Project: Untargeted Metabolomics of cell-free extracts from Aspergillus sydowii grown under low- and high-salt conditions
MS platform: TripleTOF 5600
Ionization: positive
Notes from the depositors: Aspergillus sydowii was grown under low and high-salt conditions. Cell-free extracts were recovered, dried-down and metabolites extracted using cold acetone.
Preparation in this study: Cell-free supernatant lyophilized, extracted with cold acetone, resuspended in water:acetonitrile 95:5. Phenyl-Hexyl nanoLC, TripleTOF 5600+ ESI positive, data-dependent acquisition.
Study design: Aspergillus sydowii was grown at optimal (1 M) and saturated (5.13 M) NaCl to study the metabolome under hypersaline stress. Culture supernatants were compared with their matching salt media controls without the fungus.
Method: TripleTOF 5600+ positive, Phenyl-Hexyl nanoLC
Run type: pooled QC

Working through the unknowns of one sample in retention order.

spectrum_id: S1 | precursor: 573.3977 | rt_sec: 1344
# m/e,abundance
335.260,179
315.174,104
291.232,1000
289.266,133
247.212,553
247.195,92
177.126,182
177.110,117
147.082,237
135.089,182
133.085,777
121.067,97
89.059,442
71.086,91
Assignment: Ion C31H57O9+, likely [M+H]+ of C31H56O9; structure open. Estimated probability 0.71.
Annotated peaks: 335.260 C21H35O3+ | 315.174 C23H23O+ | 291.232 C19H31O2+ | 177.126 C12H17O+ | 147.082 C10H11O+ | 71.086 C5H11+
Structure candidates for C31H56O9 [M+H]+, most likely first: CCCCCCCCCc1ccc(OCCOCCOCCOCCOCCOCCOCCOCCO)cc1 44% | CCCCCCCCCc1ccccc1OCCOCCOCCOCCOCCOCCOCCOCCO 3% | not listed 53%

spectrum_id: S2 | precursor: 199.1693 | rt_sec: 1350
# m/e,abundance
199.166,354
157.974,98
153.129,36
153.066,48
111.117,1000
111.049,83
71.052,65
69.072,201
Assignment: Composition C12H23O2+; not identified further. A better scan would help confirm this. Estimated probability 0.98.
Annotated peaks: 111.117 C8H15+ (C4H8O2 lost)
Structure candidates for C12H24O3 [M+H-H2O]+, most likely first: CC(C)C(=O)OCC(C)(C)C(O)C(C)C 15% | not listed 85%

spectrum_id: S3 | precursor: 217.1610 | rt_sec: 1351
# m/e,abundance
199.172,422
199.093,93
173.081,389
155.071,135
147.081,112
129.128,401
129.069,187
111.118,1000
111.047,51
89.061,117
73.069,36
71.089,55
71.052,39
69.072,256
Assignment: Ion formula probably C15H21O+. Estimated probability 0.79.
Annotated peaks: 147.081 C10H11O+ (C5H10 lost) | 129.128 C8H17O+ (C7H4 lost) | 129.069 C10H9+ (C5H12O lost) | 111.118 C8H15+

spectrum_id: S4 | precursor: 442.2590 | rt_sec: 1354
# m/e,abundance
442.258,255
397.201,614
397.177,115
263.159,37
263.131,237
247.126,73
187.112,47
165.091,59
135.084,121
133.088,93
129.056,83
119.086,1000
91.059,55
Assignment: Ion formula probably C26H36NO5+. Estimated probability 0.56.
Annotated peaks: 442.258 C26H36NO5+ precursor | 397.201 C24H29O5+ (C2H7N lost) | 187.112 C13H15O+ | 165.091 C10H13O2+ | 129.056 C6H9O3+ | 119.086 C9H11+

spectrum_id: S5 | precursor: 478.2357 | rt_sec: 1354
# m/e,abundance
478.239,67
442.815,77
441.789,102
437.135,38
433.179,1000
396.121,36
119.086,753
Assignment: Losses from the precursor: C2H7N to 433.179. Small ions: 119.086 C9H11+.

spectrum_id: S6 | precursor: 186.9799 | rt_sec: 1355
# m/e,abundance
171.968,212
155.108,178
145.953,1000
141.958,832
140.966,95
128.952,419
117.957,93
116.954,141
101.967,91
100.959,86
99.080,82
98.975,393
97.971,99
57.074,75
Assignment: Reads as inorganic or metal-containing ion. Estimated probability 0.80.

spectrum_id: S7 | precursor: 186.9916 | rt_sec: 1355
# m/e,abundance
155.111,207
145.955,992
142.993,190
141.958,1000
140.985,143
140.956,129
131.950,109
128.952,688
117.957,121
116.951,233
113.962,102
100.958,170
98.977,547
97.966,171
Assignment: Reads as inorganic or metal-containing ion. Estimated probability 0.80.

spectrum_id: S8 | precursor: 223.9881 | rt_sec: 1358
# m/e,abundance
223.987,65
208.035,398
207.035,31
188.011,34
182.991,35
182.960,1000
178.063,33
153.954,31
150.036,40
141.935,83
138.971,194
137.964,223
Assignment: Reads as inorganic or metal-containing ion. Estimated probability 0.80.

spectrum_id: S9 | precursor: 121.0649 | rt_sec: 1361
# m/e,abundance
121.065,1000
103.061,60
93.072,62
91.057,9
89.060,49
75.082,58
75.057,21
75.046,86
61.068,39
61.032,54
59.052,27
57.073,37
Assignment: Small ions: 93.072 C7H9+.

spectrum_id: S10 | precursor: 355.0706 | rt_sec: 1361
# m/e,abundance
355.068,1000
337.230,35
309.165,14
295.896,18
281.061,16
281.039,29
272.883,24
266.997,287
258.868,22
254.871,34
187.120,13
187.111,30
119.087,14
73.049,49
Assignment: Reads as siloxane background ion. A better scan would help confirm this. Estimated probability 0.93.

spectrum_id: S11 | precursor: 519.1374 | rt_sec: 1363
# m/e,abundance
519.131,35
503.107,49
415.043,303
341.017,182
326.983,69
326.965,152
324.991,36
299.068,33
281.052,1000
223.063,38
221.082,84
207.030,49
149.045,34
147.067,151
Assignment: Reads as siloxane background ion. Estimated probability 0.95.

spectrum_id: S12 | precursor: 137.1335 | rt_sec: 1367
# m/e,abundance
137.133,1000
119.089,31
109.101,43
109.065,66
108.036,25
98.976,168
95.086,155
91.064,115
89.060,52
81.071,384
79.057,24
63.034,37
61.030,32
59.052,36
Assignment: Ion formula probably C10H17+. Estimated probability 0.86.
Annotated peaks: 137.133 C10H17+ precursor | 109.101 C8H13+ (C2H4 lost) | 95.086 C7H11+ (C3H6 lost) | 81.071 C6H9+ (C4H8 lost)

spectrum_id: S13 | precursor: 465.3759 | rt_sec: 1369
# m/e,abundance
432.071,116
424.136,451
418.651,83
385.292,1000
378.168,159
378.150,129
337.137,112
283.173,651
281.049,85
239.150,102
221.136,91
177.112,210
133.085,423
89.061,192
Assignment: Ion formula probably C25H53O7+. Another ion of the same compound would help confirm this.

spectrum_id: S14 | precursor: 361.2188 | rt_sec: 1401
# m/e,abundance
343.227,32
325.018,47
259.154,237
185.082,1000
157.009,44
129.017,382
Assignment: [M+H]+ of C18H32O7; probably Tributyl citrate, CCCCOC(=O)CC(O)(CC(=O)OCCCC)C(=O)OCCCC or a near isomer. Class: Carboxylic acids and derivatives. Estimated probability 0.87.
Annotated peaks: 259.154 C13H23O5+ | 185.082 C9H13O4+ | 129.017 C5H5O4+
Structure candidates for C18H32O7 [M+H]+, most likely first: Tributyl citrate, CCCCOC(=O)CC(O)(CC(=O)OCCCC)C(=O)OCCCC 45% | tris(2-methylpropyl) 2-hydroxypropane-1,2,3-tricarboxylate, CC(C)COC(=O)CC(O)(CC(=O)OCC(C)C)C(=O)OCC(C)C 5% | not listed 50%

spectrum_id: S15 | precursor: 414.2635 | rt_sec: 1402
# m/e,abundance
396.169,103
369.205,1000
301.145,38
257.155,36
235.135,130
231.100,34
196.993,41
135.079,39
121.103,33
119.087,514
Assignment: Losses from the precursor: C2H7N to 369.205. Small ions: 119.087 C9H11+.

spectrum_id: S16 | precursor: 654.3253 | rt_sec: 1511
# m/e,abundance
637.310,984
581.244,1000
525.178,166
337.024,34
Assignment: [M+NH4]+ of C33H50O8P2; a weak lead is CC(C)(C)c1ccc(OP2(=O)OCC3(CO2)COP(=O)(Oc2ccc(C(C)(C)C)cc2C(C)(C)C)OC3)c(C(C)(C)C)c1 or something close to it. Estimated probability 0.51.
Annotated peaks: 637.310 C33H51O8P2+ (NH3 lost) | 581.244 C29H43O8P2+ (C4H11N lost) | 525.178 C25H35O8P2+
Structure candidates for C33H50O8P2 [M+NH4]+, most likely first: CC(C)(C)c1ccc(OP2(=O)OCC3(CO2)COP(=O)(Oc2ccc(C(C)(C)C)cc2C(C)(C)C)OC3)c(C(C)(C)C)c1 39% | not listed 61%

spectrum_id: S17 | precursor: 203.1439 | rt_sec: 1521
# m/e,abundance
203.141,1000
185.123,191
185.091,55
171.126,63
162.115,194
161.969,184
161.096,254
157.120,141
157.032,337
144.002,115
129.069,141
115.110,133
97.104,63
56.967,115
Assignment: Unassigned.

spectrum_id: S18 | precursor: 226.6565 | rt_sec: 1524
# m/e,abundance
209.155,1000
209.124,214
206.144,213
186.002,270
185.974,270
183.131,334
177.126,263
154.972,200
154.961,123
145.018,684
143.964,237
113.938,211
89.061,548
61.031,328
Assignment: Not annotated.

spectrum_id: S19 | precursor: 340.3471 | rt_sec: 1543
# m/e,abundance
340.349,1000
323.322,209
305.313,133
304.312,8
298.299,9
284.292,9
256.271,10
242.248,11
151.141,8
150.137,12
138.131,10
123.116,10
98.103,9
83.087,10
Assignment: Ion C22H44NO+, likely [M+H]+ of C22H43NO; structure open. What was isolated is the M+2 isotope of that ion. Estimated probability 0.74.

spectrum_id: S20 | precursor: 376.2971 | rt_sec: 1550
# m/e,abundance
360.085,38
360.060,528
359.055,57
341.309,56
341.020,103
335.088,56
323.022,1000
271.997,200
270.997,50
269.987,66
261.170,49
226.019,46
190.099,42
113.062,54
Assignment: Composition C22H43KNO+; not identified further. Another ion of the same compound would help confirm this. Some main peaks are unassigned, so the spectrum may be mixed.

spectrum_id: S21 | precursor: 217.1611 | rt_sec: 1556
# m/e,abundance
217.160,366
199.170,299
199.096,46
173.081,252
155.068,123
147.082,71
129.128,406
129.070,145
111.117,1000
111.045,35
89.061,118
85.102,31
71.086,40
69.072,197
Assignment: Ion formula probably C15H21O+. Estimated probability 0.79.
Annotated peaks: 217.160 C15H21O+ precursor | 147.082 C10H11O+ (C5H10 lost) | 129.128 C8H17O+ (C7H4 lost) | 129.070 C10H9+ (C5H12O lost) | 111.117 C8H15+

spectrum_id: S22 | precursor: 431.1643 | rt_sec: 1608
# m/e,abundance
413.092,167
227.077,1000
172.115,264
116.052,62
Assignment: Ion formula probably C22H24N4NaO4+. Estimated probability 0.62.
